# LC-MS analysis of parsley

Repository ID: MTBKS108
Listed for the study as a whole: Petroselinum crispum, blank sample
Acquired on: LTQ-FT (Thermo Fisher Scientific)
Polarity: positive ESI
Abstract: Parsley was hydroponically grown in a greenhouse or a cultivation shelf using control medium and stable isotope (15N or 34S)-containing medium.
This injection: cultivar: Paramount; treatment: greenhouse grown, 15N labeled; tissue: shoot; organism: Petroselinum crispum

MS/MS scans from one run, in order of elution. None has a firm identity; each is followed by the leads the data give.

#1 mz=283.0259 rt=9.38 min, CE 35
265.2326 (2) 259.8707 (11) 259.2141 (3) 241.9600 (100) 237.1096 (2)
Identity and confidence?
Reads as inorganic or metal-containing ion. (p = 0.65) The spectrum may be mixed.

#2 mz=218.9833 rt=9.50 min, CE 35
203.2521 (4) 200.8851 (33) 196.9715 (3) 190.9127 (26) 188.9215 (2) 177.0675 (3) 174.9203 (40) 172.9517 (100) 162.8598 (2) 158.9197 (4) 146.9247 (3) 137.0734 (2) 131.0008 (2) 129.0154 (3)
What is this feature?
Reads as inorganic or metal-containing ion. (p = 0.65) The spectrum may be mixed.

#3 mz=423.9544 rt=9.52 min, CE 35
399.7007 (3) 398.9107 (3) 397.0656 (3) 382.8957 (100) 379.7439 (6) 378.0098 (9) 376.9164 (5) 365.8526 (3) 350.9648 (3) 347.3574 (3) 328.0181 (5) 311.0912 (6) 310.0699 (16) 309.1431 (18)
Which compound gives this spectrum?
Reads as inorganic or metal-containing ion. This scan alone may not settle the call. (p = 0.78)

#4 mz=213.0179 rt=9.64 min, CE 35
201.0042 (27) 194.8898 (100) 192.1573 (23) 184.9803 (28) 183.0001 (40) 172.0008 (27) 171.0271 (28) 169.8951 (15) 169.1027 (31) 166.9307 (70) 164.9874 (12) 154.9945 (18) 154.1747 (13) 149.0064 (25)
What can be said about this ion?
Formula: undetermined. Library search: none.

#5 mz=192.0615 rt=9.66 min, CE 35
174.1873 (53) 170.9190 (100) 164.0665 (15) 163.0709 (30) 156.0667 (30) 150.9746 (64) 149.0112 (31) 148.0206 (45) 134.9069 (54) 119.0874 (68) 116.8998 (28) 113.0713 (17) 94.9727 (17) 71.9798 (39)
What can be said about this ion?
Formula: undetermined. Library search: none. The spectrum may be mixed.

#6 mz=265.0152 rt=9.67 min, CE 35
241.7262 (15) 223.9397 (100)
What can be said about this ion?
Reads as inorganic or metal-containing ion. This scan alone may not settle the call. (p = 0.78)

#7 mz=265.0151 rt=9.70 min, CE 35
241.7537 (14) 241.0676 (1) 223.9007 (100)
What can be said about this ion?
Reads as inorganic or metal-containing ion. This scan alone may not settle the call. (p = 0.78)

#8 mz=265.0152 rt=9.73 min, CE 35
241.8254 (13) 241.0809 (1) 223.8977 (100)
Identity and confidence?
Reads as inorganic or metal-containing ion. (p = 0.80)

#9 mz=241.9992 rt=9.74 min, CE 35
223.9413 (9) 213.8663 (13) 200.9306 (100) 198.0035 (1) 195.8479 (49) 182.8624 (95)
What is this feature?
Reads as inorganic or metal-containing ion. (p = 0.65)

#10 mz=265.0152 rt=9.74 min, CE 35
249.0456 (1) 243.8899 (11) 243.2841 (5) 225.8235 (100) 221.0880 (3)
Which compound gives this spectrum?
Reads as inorganic or metal-containing ion. (p = 0.65)

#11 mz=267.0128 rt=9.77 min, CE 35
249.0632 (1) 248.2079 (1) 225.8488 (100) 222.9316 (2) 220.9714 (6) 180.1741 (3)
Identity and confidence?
Reads as inorganic or metal-containing ion. (p = 0.65)

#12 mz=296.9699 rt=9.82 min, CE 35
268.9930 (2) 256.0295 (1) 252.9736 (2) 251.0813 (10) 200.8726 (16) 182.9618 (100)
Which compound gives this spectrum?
Reads as inorganic or metal-containing ion. (p = 0.65)

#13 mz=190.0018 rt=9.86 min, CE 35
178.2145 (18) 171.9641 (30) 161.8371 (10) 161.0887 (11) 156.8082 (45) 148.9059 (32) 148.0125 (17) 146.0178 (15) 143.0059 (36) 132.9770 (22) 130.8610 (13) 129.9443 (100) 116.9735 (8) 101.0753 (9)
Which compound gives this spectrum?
Reads as inorganic or metal-containing ion. (p = 0.65) The spectrum may be mixed.

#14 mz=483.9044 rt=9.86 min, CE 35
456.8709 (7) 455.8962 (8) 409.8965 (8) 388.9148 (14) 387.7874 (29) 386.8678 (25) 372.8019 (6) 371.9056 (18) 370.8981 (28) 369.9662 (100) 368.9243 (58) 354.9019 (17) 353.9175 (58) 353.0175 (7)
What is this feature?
Reads as inorganic or metal-containing ion. (p = 0.65)

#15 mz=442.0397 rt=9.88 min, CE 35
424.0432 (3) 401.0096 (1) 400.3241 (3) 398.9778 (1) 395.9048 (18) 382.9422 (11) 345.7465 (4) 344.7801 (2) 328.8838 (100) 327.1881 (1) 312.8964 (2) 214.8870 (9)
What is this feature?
Reads as inorganic or metal-containing ion. (p = 0.65) The spectrum may be mixed.

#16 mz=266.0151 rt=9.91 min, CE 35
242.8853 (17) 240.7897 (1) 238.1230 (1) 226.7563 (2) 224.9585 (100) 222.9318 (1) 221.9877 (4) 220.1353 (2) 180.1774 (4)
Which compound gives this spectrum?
Reads as inorganic or metal-containing ion. (p = 0.65)

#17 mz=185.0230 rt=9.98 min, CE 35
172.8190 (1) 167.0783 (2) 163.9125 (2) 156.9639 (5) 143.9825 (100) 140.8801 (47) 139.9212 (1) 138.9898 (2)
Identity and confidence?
Reads as inorganic or metal-containing ion. (p = 0.65)

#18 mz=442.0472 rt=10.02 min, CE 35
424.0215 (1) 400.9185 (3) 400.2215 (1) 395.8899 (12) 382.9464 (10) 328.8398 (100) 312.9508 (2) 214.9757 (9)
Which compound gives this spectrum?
Reads as inorganic or metal-containing ion. (p = 0.65)

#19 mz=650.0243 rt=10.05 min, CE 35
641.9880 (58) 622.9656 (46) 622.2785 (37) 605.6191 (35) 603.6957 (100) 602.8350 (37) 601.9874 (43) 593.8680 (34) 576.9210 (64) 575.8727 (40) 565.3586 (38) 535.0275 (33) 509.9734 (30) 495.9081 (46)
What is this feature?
Reads as inorganic or metal-containing ion. (p = 0.65)

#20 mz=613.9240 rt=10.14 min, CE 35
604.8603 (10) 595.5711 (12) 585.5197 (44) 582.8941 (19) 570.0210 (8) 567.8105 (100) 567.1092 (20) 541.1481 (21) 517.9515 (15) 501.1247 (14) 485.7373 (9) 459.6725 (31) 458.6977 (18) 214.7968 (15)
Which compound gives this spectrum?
Reads as inorganic or metal-containing ion. (p = 0.65) The spectrum may be mixed.

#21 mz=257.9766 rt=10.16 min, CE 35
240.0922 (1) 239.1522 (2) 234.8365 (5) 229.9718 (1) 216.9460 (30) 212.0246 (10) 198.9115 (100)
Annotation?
Reads as inorganic or metal-containing ion. (p = 0.80)

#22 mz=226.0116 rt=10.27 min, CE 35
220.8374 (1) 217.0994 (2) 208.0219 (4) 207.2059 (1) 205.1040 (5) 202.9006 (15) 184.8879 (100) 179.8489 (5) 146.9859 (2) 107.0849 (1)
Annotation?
Reads as inorganic or metal-containing ion. (p = 0.65) The spectrum may be mixed.

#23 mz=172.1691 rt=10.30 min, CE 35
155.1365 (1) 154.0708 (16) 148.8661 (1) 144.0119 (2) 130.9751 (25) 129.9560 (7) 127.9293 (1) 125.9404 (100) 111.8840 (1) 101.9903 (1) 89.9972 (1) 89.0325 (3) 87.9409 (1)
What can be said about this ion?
Ion formula probably C10H22NO+. This scan alone may not settle the call. Some main peaks are unassigned, so the spectrum may be mixed. The spectrum may be mixed.

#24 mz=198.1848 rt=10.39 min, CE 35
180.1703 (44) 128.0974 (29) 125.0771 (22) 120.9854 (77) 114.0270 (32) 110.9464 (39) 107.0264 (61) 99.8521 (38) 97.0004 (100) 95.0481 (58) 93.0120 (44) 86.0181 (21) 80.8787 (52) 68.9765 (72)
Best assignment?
Ion formula probably C12H24NO+. This scan alone may not settle the call. Some main peaks are unassigned, so the spectrum may be mixed.

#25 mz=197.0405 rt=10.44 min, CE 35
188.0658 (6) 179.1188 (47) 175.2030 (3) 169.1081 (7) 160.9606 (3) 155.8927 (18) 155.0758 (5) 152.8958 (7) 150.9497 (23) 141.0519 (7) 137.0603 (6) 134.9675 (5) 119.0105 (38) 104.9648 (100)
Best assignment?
Formula: undetermined. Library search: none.

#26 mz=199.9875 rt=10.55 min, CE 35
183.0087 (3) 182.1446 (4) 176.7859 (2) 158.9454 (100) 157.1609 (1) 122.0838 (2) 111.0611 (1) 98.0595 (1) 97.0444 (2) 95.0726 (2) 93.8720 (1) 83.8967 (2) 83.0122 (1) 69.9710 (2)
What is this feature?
Reads as inorganic or metal-containing ion. (p = 0.80) The spectrum may be mixed.

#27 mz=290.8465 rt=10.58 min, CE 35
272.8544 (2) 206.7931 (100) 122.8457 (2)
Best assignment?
Reads as inorganic or metal-containing ion. This scan alone may not settle the call. (p = 0.78)

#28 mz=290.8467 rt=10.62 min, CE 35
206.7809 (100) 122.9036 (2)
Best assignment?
Reads as inorganic or metal-containing ion. This scan alone may not settle the call. (p = 0.78)

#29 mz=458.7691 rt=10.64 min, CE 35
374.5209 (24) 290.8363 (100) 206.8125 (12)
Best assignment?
Reads as inorganic or metal-containing ion. This scan alone may not settle the call. (p = 0.78)
